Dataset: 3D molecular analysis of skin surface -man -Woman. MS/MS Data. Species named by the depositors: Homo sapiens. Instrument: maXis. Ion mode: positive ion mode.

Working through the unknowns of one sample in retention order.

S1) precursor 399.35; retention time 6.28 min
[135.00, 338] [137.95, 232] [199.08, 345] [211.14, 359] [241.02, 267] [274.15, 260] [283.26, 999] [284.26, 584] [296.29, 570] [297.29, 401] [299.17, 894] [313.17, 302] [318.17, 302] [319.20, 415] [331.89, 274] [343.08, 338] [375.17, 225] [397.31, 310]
Best ion formula, uncertain: C24H47O4+.

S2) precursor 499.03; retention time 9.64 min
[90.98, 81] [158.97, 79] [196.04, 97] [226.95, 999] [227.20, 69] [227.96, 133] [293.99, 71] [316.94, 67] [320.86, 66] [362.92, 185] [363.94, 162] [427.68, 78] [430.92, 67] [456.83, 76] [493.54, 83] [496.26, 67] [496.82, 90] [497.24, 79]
Likely inorganic or metal-containing ion.

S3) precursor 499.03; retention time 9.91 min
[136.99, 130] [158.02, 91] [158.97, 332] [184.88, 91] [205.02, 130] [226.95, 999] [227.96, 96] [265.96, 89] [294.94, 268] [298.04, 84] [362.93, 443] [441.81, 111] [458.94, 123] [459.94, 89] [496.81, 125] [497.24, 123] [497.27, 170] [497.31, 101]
Likely inorganic or metal-containing ion.

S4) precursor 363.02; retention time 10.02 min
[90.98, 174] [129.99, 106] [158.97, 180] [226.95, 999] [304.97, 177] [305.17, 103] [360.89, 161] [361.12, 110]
Likely inorganic or metal-containing ion.
